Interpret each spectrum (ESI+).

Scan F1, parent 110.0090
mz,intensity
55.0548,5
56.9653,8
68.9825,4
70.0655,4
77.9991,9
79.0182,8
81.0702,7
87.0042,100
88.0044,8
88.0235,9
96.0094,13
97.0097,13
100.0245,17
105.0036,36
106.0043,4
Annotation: Likely magnesium adduct ion: MgC3H4NO2+. Estimated probability 0.94. RT 189 s.

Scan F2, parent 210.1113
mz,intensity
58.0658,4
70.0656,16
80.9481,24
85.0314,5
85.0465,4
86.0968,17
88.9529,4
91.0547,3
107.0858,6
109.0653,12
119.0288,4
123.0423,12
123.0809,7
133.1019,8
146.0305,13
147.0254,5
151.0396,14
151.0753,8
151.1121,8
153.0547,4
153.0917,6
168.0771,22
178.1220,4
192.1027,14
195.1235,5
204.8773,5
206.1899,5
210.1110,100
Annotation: Composition C9H17NNaO3+; not identified further. Another ion of the same compound would help confirm this. RT 207 s.

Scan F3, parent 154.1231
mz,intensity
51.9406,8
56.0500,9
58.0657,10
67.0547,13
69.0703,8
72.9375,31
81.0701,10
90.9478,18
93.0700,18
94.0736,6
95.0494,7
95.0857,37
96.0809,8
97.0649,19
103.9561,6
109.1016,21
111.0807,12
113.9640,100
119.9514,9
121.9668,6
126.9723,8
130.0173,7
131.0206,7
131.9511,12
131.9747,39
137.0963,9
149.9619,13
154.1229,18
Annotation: Composition C9H16NO+; not identified further. Possibly formed in the source. RT 206 s.

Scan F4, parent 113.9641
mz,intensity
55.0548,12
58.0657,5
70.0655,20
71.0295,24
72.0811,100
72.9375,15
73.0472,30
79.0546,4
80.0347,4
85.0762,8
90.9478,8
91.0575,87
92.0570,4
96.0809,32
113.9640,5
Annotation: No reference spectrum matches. No confident formula. RT 214 s.

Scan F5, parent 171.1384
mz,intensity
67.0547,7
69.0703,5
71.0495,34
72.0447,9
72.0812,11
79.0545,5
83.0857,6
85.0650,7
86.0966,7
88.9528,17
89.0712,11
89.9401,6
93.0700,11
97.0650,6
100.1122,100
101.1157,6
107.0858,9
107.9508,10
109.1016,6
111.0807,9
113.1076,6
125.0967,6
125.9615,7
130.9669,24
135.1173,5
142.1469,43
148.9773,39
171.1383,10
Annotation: Ion C10H19O2+, likely [M+H]+ of C10H18O2; structure open. Much of the strong signal is not assigned to this ion. RT 190 s.

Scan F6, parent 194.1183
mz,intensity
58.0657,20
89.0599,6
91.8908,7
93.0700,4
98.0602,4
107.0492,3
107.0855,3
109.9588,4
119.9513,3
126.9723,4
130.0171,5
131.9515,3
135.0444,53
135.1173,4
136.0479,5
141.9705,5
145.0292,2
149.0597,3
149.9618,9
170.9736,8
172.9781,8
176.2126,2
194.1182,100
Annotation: Best ion formula, uncertain: C11H16NO2+. Estimated probability 0.66. RT 199 s.
Peaks: m/z 194.1182 C11H16NO2+ precursor | m/z 149.0597 C9H9O2+ | m/z 135.1173 C10H15+ | m/z 135.0444 C8H7O2+ | m/z 107.0855 C8H11+ | m/z 107.0492 C7H7O+ | m/z 98.0602 C5H8NO+ | m/z 93.0700 C7H9+ | m/z 58.0657 C3H8N+
Possible structures for C11H16NO2 [M]+ (probability): (3-carboxyphenyl)methyl-trimethylazanium, C[N+](C)(C)Cc1cccc(C(=O)O)c1: 46% | (4-carboxyphenyl)methyl-trimethylazanium, C[N+](C)(C)Cc1ccc(C(=O)O)cc1: 5% | not listed: 49%

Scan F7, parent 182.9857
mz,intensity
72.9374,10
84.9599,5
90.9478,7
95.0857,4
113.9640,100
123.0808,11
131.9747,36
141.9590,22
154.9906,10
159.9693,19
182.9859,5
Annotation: Likely inorganic or metal-containing ion. Estimated probability 0.80. RT 200 s.

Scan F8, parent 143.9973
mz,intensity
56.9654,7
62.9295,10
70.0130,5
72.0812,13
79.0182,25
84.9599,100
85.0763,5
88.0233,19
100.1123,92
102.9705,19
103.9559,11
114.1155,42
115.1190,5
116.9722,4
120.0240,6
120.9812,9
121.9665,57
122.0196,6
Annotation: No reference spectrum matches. No confident formula. By mass alone: 79.0182 C5H3O+. RT 211 s.

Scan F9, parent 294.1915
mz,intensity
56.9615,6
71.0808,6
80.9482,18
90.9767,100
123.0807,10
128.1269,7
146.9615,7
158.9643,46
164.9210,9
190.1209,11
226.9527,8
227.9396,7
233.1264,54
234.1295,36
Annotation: Likely inorganic or metal-containing ion. A better scan would help confirm this. Estimated probability 0.78. RT 209 s.

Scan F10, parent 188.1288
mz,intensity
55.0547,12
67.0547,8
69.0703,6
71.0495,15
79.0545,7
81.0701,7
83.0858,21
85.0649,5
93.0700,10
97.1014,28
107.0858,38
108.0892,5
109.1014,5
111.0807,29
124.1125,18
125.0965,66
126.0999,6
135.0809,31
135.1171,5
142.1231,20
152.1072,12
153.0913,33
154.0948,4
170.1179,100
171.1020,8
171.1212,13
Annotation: Tentatively 9-amino-9-oxononanoic acid, NC(=O)CCCCCCCC(=O)O (C9H17NO3, [M+H]+). Class: Fatty Acyls. Estimated probability 0.51. RT 206 s.
Peaks: m/z 171.1020 C9H15O3+ | m/z 170.1179 C9H16NO2+ | m/z 153.0913 C9H13O2+ | m/z 152.1072 C9H14NO+ | m/z 142.1231 C8H16NO+ | m/z 135.0809 C9H11O+ | m/z 125.0965 C8H13O+ | m/z 124.1125 C8H14N+ | m/z 111.0807 C7H11O+ | m/z 109.1014 C8H13+ | m/z 107.0858 C8H11+ | m/z 97.1014 C7H13+ | m/z 93.0700 C7H9+ | m/z 85.0649 C5H9O+ | m/z 83.0858 C6H11+ | m/z 81.0701 C6H9+ | m/z 79.0545 C6H7+ | m/z 71.0495 C4H7O+ | m/z 69.0703 C5H9+ | m/z 67.0547 C5H7+ | m/z 55.0547 C4H7+
Possible structures for C9H17NO3 [M+H]+ (probability): 9-amino-9-oxononanoic acid, NC(=O)CCCCCCCC(=O)O: 51% | 8-amino-7-oxononanoic acid, CC(N)C(=O)CCCCCC(=O)O: 7% | 8-amino-2-methyl-8-oxooctanoic acid, CC(CCCCCC(N)=O)C(=O)O: 5% | not listed: 37%

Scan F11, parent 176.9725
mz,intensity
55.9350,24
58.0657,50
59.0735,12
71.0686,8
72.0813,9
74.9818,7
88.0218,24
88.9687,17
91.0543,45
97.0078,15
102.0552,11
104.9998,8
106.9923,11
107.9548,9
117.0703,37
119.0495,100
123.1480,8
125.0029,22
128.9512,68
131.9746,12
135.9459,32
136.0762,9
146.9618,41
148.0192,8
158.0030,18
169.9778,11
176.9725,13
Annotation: Likely iron adduct ion: FeC3H7NO4+. Estimated probability 0.95. RT 204 s.

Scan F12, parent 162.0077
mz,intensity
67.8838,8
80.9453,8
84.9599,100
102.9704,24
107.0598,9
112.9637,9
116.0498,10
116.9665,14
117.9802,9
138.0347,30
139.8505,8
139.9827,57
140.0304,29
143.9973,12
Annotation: Likely inorganic or metal-containing ion. Estimated probability 0.80. RT 204 s.

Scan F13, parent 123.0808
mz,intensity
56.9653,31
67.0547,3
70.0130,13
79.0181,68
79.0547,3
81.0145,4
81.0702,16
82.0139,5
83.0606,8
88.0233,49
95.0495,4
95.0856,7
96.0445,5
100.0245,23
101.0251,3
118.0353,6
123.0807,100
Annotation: Ion C8H11O+, likely [M+H]+ of C8H10O; structure open. RT 201 s.

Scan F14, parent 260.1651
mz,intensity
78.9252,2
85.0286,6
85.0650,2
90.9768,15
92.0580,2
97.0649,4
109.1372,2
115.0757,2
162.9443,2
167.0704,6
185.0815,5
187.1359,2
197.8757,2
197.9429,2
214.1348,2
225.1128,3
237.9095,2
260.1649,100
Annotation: Ion C16H22NO2+, likely [M+H]+ of C16H21NO2; structure open. RT 215 s.

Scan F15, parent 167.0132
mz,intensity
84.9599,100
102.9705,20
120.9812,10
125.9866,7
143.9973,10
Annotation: Likely inorganic or metal-containing ion. Estimated probability 0.80. RT 204 s.

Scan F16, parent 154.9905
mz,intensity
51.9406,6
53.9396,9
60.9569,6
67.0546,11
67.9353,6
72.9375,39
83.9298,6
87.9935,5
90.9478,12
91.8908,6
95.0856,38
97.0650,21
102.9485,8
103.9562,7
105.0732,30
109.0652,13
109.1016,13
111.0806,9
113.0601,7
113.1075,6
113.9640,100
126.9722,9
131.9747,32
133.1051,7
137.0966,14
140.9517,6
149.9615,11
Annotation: Likely iron adduct ion: FeC4H7N2O+. Estimated probability 0.97. RT 198 s.

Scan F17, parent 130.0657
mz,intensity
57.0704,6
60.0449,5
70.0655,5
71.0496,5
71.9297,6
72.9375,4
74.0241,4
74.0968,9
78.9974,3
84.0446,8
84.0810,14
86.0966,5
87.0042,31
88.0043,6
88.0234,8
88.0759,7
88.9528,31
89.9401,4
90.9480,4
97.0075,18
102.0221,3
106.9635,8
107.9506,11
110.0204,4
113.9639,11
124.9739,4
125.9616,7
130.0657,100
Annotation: Best ion formula, uncertain: C9H8N+. Possibly formed in the source. RT 213 s.

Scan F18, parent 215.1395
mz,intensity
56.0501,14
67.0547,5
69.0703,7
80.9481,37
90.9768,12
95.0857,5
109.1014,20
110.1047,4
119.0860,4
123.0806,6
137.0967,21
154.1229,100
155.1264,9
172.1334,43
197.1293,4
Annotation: Tentatively Dethiobiotin, CC1NC(=O)NC1CCCCCC(=O)O (C10H18N2O3, [M+H]+). Estimated probability 0.60. RT 205 s.
Peaks: m/z 197.1293 C10H17N2O2+ | m/z 172.1334 C9H18NO2+ | m/z 154.1229 C9H16NO+ | m/z 137.0967 C9H13O+ | m/z 123.0806 C8H11O+ | m/z 119.0860 C9H11+ | m/z 109.1014 C8H13+ | m/z 95.0857 C7H11+ | m/z 69.0703 C5H9+ | m/z 67.0547 C5H7+ | m/z 56.0501 C3H6N+
Possible structures for C10H18N2O3 [M+H]+ (probability): Dethiobiotin, CC1NC(=O)NC1CCCCCC(=O)O: 60% | 2-[1-[(carbamoylamino)methyl]cyclohexyl]acetic acid, NC(=O)NCC1(CC(=O)O)CCCCC1: 10% | not listed: 30%

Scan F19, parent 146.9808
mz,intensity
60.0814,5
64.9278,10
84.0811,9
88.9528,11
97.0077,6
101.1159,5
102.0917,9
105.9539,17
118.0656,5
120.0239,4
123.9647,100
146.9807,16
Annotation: Likely inorganic or metal-containing ion. Estimated probability 0.80. RT 199 s.

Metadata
Organism: Rattus norvegicus
Acquired on: Q Exactive
Sample metadata: sex: female; time: baseline
Project: Nicotine Feeding Response Metabolomics
